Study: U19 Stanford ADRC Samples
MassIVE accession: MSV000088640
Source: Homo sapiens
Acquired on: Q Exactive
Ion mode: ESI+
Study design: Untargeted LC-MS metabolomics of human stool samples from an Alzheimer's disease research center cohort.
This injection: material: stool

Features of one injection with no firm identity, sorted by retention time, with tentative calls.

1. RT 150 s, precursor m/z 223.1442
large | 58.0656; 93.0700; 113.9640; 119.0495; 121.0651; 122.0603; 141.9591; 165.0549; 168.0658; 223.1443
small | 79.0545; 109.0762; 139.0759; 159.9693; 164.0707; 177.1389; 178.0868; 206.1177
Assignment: Ion formula probably C12H19N2O2+. This spectrum alone may not be enough to confirm it.
Peak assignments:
58.0656 C3H8N+ (C9H11NO2 lost)
79.0545 C6H7+ (C6H12N2O2 lost)
93.0700 C7H9+ (C5H10N2O2 lost)
109.0762 C6H9N2+ (C6H10O2 lost)
119.0495 C8H7O+ (C4H12N2O lost)
121.0651 C8H9O+ (C4H10N2O lost)
122.0603 C7H8NO+ (C5H11NO lost)
139.0759 C8H11O2+ (C4H8N2 lost)
164.0707 C9H10NO2+ (C3H9N lost)
177.1389 C11H17N2+ (CH2O2 lost)
178.0868 C10H12NO2+ (C2H7N lost)
206.1177 C12H16NO2+ (NH3 lost)
223.1443 precursor

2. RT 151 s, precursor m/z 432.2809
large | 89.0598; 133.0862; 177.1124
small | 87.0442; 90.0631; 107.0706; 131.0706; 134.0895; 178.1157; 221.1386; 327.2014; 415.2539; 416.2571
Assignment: Likely Nonaethylene glycol, OCCOCCOCCOCCOCCOCCOCCOCCOCCO (C18H38O10, [M+NH4]+). Likely class: Organooxygen compounds.
Peak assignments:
87.0442 C4H7O2+
89.0598 C4H9O2+
133.0862 C6H13O3+
177.1124 C8H17O4+
415.2539 C18H39O10+ (NH3 lost)
Structure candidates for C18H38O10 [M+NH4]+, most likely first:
Nonaethylene glycol, OCCOCCOCCOCCOCCOCCOCCOCCOCCO (0.88)
other (0.12)

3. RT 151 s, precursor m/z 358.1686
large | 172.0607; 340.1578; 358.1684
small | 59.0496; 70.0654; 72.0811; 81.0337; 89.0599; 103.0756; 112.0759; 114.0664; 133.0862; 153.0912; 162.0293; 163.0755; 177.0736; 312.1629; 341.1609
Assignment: Precursor loses H2O to 340.1578, CH2O2 to 312.1629. Ranked ion formulas (unconfirmed): C17H28NO5S+ (88% of fragment height). If C17H28NO5S+: main product ions: 340.1578 C17H26NO4S+, 312.1629 C16H26NO3S+, 177.0736 C11H13S+, 172.0607 C7H10NO4+, 163.0755 C10H11O2+, 153.0912 C9H13O2+, 112.0759 C6H10NO+, 103.0756 C5H11O2+, 81.0337 C5H5O+, 72.0811 C4H10N+, 70.0654 C4H8N+, 59.0496 C3H7O+.

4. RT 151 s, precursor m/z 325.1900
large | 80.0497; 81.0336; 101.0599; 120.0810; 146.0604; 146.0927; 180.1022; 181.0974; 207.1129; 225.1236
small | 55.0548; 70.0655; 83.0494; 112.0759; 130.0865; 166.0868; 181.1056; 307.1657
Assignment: By mass alone: 166.0868 C9H12NO2+, 146.0927 C5H12N3O2+, 130.0865 C6H12NO2+, 120.0810 C8H10N+, 112.0759 C6H10NO+, 101.0599 C5H9O2+, 83.0494 C5H7O+, 81.0336 C5H5O+, 80.0497 C5H6N+, 70.0655 C4H8N+, 55.0548 C4H7+. Commonly read as 120.0810 (phenylalanine immonium), though other structures fit.

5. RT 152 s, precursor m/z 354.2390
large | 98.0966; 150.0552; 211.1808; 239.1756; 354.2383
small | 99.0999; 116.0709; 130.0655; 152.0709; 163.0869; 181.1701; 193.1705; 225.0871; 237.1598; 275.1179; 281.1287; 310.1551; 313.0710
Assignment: Ion C18H32N3O4+, likely [M+H]+ of C18H31N3O4; structure open.
Peak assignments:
98.0966 C6H12N+
116.0709 C5H10NO2+
130.0655 C9H8N+
150.0552 C8H8NO2+
152.0709 C8H10NO2+
181.1701 C11H21N2+ (C7H11NO4 lost)
211.1808 C12H23N2O+ (C6H9NO3 lost)
225.0871 C10H13N2O4+ (C8H19N lost)
237.1598 C13H21N2O2+ (C5H11NO2 lost)
239.1756 C13H23N2O2+ (C5H9NO2 lost)
354.2383 precursor

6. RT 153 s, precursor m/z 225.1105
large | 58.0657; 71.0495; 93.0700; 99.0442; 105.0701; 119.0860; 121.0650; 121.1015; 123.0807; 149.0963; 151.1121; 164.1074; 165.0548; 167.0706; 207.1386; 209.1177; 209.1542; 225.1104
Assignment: Ion formula probably C10H18NaO4+. This spectrum alone may not be enough to confirm it.
Peak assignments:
71.0495 C4H7O+ (C6H11NaO3 lost)
93.0700 C7H9+ (C3H9NaO4 lost)
99.0442 C5H7O2+ (C5H11NaO2 lost)
105.0701 C8H9+ (C2H9NaO4 lost)
119.0860 C9H11+ (CH7NaO4 lost)
121.0650 C8H9O+ (C2H9NaO3 lost)
121.1015 C9H13+ (CH5NaO4 lost)
123.0807 C8H11O+ (C2H7NaO3 lost)
149.0963 C10H13O+ (H5NaO3 lost)
151.1121 C10H15O+ (H3NaO3 lost)
225.1104 precursor

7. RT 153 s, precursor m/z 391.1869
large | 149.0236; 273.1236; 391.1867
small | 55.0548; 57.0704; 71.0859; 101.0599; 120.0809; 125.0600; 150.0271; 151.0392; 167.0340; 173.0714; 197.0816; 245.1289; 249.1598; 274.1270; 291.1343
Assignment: Ranked ion formulas (unconfirmed): C20H27N2O6+ (91% of fragment height). If C20H27N2O6+: assigned ions: 291.1343 C15H19N2O4+, 273.1236 C15H17N2O3+, 249.1598 C14H21N2O2+, 245.1289 C14H17N2O2+, 197.0816 C10H13O4+, 173.0714 C10H9N2O+, 167.0340 C8H7O4+, 151.0392 C8H7O3+, 149.0236 C8H5O3+, 125.0600 C7H9O2+, 120.0809 C8H10N+, 101.0599 C5H9O2+, 71.0859 C5H11+, 57.0704 C4H9+, 55.0548 C4H7+.

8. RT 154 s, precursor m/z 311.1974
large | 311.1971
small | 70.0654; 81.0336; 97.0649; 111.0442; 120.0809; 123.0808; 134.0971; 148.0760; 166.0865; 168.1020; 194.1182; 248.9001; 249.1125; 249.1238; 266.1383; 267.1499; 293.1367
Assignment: Ion formula probably C16H27N2O4+. This ion alone may not settle the call.
Peak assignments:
70.0654 C4H8N+
81.0336 C5H5O+
97.0649 C6H9O+
111.0442 C6H7O2+
120.0809 C8H10N+ (C8H17NO4 lost)
123.0808 C8H11O+ (C8H16N2O3 lost)
134.0971 C9H12N+ (C7H15NO4 lost)
148.0760 C9H10NO+ (C7H17NO3 lost)
166.0865 C9H12NO2+ (C7H15NO2 lost)
168.1020 C9H14NO2+ (C7H13NO2 lost)
194.1182 C11H16NO2+ (C5H11NO2 lost)
249.1238 C13H17N2O3+ (C3H10O lost)
266.1383 C14H20NO4+ (C2H7N lost)
311.1971 precursor

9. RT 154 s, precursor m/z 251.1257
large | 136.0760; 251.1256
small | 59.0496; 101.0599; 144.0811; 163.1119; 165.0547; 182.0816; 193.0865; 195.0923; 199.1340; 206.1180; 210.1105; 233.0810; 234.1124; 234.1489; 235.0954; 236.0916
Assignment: Ion formula probably C12H20NaO4+. A better scan would help confirm this.

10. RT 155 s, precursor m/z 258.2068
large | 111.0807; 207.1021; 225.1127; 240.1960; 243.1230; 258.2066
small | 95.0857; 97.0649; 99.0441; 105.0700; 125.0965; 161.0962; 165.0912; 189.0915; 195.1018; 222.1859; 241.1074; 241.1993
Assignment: Ion C14H28NO3+, likely [M+H]+ of C14H27NO3; structure open.
Peak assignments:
95.0857 C7H11+ (C7H17NO3 lost)
97.0649 C6H9O+ (C8H19NO2 lost)
99.0441 C5H7O2+ (C9H21NO lost)
105.0700 C8H9+ (C6H19NO3 lost)
111.0807 C7H11O+ (C7H17NO2 lost)
125.0965 C8H13O+ (C6H15NO2 lost)
222.1859 C14H24NO+ (2 H2O lost)
240.1960 C14H26NO2+ (H2O lost)
258.2066 precursor

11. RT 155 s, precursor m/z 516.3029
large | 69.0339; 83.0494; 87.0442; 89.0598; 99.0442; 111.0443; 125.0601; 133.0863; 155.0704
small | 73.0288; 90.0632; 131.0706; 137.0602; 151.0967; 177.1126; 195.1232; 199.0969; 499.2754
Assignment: Ion formula probably C22H46NO12+.
Peak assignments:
69.0339 C4H5O+
73.0288 C3H5O2+
83.0494 C5H7O+
87.0442 C4H7O2+
89.0598 C4H9O2+
99.0442 C5H7O2+
111.0443 C6H7O2+
125.0601 C7H9O2+
131.0706 C6H11O3+
133.0863 C6H13O3+
137.0602 C8H9O2+
151.0967 C6H15O4+
155.0704 C8H11O3+
177.1126 C8H17O4+
195.1232 C8H19O5+
199.0969 C10H15O4+
499.2754 C22H43O12+ (NH3 lost)
Structure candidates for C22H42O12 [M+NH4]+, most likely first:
OCCOCCOCCOCCOC1COC2C(OCCOCCOCCOCCO)COC12 (0.28)
O=C(CCCCC(=O)OCCOCCOCCOCCO)OCCOCCOCCOCCO (0.06)
OCCOCCOCCOCCOCCOC1COC2C(OCCOCCOCCO)COC12 (in silico) (0.03)
other (0.63)

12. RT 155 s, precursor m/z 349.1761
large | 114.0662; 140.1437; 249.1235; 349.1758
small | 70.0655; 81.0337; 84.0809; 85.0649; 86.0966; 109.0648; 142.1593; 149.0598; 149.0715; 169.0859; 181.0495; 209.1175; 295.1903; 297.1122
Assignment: Ion formula probably C18H25N2O5+.
Peak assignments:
70.0655 C4H8N+
81.0337 C5H5O+
84.0809 C5H10N+
85.0649 C5H9O+
86.0966 C5H12N+
109.0648 C7H9O+
140.1437 C9H18N+
142.1593 C9H20N+
149.0598 C9H9O2+
149.0715 C8H9N2O+
169.0859 C9H13O3+ (C9H12N2O2 lost)
181.0495 C9H9O4+ (C9H16N2O lost)
209.1175 C12H17O3+ (C6H8N2O2 lost)
249.1235 C13H17N2O3+ (C5H8O2 lost)
349.1758 precursor

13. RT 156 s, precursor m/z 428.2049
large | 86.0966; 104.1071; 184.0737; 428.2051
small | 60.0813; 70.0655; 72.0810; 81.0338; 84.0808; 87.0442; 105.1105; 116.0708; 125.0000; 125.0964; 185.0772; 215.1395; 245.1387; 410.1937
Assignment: Likely the lipid LPC 9:1;O2 (C17H34NO9P, [M+H]+).
Peak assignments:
60.0813 C3H10N+
70.0655 C4H8N+
86.0966 C5H12N+
104.1071 C5H14NO+
116.0708 C5H10NO2+
125.0000 C2H6O4P+
184.0737 C5H15NO4P+
410.1937 C17H33NO8P+ (H2O lost)
428.2051 precursor

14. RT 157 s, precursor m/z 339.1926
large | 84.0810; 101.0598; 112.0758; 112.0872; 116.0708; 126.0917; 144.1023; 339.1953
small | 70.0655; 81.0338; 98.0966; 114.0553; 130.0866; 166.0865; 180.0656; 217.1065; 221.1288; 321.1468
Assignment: Ion C17H27N2O5+, likely [M+H]+ of C17H26N2O5; structure open. A better scan would help confirm this.
Peak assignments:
70.0655 C4H8N+
81.0338 C5H5O+
84.0810 C5H10N+
98.0966 C6H12N+
101.0598 C5H9O2+
112.0758 C6H10NO+
114.0553 C5H8NO2+
116.0708 C5H10NO2+
126.0917 C7H12NO+
130.0866 C6H12NO2+
144.1023 C7H14NO2+ (C10H13NO3 lost)
166.0865 C9H12NO2+ (C8H15NO3 lost)
180.0656 C9H10NO3+ (C8H17NO2 lost)
217.1065 C10H17O5+ (C7H10N2 lost)
221.1288 C12H17N2O2+ (C5H10O3 lost)
339.1953 precursor

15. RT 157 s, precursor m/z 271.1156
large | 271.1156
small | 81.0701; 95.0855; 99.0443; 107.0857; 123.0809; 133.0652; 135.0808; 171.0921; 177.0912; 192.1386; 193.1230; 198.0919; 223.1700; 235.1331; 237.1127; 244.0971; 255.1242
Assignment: Ion formula C11H20NaO6+; adduct and structure open. This ion alone may not settle the call.
Peak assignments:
81.0701 C6H9+ (C5H11NaO6 lost)
95.0855 C7H11+ (C4H9NaO6 lost)
99.0443 C5H7O2+ (C6H13NaO4 lost)
107.0857 C8H11+ (C3H9NaO6 lost)
123.0809 C8H11O+ (C3H9NaO5 lost)
133.0652 C9H9O+ (C2H11NaO5 lost)
135.0808 C9H11O+ (C2H9NaO5 lost)
177.0912 C11H13O2+ (H7NaO4 lost)
271.1156 precursor

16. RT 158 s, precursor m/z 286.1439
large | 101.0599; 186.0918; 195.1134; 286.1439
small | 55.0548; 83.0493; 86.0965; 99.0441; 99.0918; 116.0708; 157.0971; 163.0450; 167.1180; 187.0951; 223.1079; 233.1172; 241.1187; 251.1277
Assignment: Ion C17H20NO3+, likely [M+H]+ of C17H19NO3; structure open.
Peak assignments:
55.0548 C4H7+
83.0493 C5H7O+
86.0965 C5H12N+
99.0441 C5H7O2+ (C12H13NO lost)
101.0599 C5H9O2+ (C12H11NO lost)
116.0708 C5H10NO2+ (C12H10O lost)
186.0918 C12H12NO+ (C5H8O2 lost)
233.1172 C14H17O3+ (C3H3N lost)
286.1439 precursor

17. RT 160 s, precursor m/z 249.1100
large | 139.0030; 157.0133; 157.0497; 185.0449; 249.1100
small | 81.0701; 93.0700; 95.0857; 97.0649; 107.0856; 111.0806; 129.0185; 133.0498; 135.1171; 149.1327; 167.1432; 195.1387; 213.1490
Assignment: Ion formula probably C12H18NaO4+. A better scan would help confirm this.
Peak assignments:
81.0701 C6H9+ (C6H9NaO4 lost)
93.0700 C7H9+ (C5H9NaO4 lost)
95.0857 C7H11+ (C5H7NaO4 lost)
97.0649 C6H9O+ (C6H9NaO3 lost)
107.0856 C8H11+ (C4H7NaO4 lost)
111.0806 C7H11O+ (C5H7NaO3 lost)
129.0185 C5H5O4+ (C7H13Na lost)
133.0498 C5H9O4+ (C7H9Na lost)
135.1171 C10H15+ (C2H3NaO4 lost)
157.0497 C7H9O4+ (C5H9Na lost)
249.1100 precursor

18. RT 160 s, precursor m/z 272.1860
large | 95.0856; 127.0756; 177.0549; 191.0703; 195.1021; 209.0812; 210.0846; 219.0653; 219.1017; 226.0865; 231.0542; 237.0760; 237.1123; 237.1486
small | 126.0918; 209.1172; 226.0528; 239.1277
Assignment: Ion formula C14H26NO4+; adduct and structure open. A better scan would help confirm this. Some main peaks are unassigned, so the spectrum may be mixed.

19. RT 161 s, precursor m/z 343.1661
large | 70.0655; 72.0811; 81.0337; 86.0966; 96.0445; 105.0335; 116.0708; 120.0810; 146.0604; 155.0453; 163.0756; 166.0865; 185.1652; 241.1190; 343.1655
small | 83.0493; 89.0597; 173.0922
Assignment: Ion C19H23N2O4+, likely [M+H]+ of C19H22N2O4; structure open. Likely class: Carboxylic acids and derivatives. A better scan would help confirm this.
Peak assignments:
70.0655 C4H8N+
72.0811 C4H10N+
81.0337 C5H5O+
83.0493 C5H7O+
86.0966 C5H12N+
96.0445 C5H6NO+
105.0335 C7H5O+
116.0708 C5H10NO2+
120.0810 C8H10N+
146.0604 C9H8NO+ (C10H15NO3 lost)
155.0453 C6H7N2O3+ (C13H16O lost)
163.0756 C10H11O2+ (C9H12N2O2 lost)
166.0865 C9H12NO2+ (C10H11NO2 lost)
173.0922 C7H13N2O3+ (C12H10O lost)
241.1190 C11H17N2O4+ (C8H6 lost)
343.1655 precursor

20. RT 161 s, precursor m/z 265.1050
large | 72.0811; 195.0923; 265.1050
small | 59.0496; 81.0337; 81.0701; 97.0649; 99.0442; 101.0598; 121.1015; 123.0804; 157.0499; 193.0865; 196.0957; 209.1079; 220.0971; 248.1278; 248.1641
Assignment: Ion formula probably C12H18NaO5+. A better scan would help confirm this.

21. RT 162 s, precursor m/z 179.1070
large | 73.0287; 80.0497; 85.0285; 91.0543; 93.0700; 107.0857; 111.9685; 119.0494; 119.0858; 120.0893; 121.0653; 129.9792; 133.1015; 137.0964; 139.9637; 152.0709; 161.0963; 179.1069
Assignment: Ion C11H15O2+, likely [M+H]+ of C11H14O2; structure open. A better scan would help confirm this.
Peak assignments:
73.0287 C3H5O2+ (C8H10 lost)
85.0285 C4H5O2+ (C7H10 lost)
91.0543 C7H7+ (C4H8O2 lost)
93.0700 C7H9+ (C4H6O2 lost)
107.0857 C8H11+ (C3H4O2 lost)
119.0494 C8H7O+ (C3H8O lost)
119.0858 C9H11+ (C2H4O2 lost)
121.0653 C8H9O+ (C3H6O lost)
133.1015 C10H13+ (CH2O2 lost)
137.0964 C9H13O+ (C2H2O lost)
161.0963 C11H13O+ (H2O lost)
179.1069 precursor

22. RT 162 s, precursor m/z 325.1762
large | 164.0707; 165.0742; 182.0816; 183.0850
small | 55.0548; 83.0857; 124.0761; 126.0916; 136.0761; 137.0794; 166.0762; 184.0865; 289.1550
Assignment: Ion C16H25N2O5+, likely [M+H]+ of C16H24N2O5; structure open. A better scan would help confirm this.
Peak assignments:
126.0916 C7H12NO+ (C9H13NO4 lost)
136.0761 C8H10NO+ (C8H15NO4 lost)
164.0707 C9H10NO2+ (C7H15NO3 lost)
182.0816 C9H12NO3+ (C7H13NO2 lost)

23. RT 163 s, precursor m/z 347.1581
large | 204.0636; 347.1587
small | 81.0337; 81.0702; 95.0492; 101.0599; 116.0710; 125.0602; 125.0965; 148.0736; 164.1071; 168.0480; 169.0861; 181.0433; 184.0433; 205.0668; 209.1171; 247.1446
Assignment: Ion formula probably C16H24N2NaO5+. This ion alone may not settle the call.
Peak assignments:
81.0337 C5H5O+
81.0702 C6H9+
95.0492 C6H7O+
101.0599 C5H9O2+
116.0710 C5H10NO2+
125.0602 C7H9O2+
125.0965 C8H13O+
148.0736 C7H11NNaO+ (C9H13NO4 lost)
164.1071 C10H14NO+ (C6H10NNaO4 lost)
169.0861 C9H13O3+ (C7H11N2NaO2 lost)
204.0636 C9H11NNaO3+ (C7H13NO2 lost)
209.1171 C12H17O3+ (C4H7N2NaO2 lost)
247.1446 C14H19N2O2+ (C2H5NaO3 lost)
347.1587 precursor

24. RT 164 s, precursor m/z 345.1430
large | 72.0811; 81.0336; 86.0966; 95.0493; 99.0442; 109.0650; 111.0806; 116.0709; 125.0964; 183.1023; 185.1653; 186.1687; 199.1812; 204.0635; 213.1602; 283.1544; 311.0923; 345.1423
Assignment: Ion formula probably C16H22N2NaO5+. This ion alone may not settle the call.
Peak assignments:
72.0811 C4H10N+
81.0336 C5H5O+
86.0966 C5H12N+
95.0493 C6H7O+
99.0442 C5H7O2+
109.0650 C7H9O+
111.0806 C7H11O+
116.0709 C5H10NO2+
125.0964 C8H13O+
183.1023 C10H15O3+ (C6H7N2NaO2 lost)
204.0635 C9H11NNaO3+ (C7H11NO2 lost)
345.1423 precursor

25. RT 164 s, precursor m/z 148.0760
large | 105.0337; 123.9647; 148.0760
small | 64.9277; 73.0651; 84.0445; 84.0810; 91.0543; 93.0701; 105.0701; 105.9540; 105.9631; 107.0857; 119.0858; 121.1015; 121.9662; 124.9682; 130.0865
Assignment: Ion formula probably C9H10NO+.
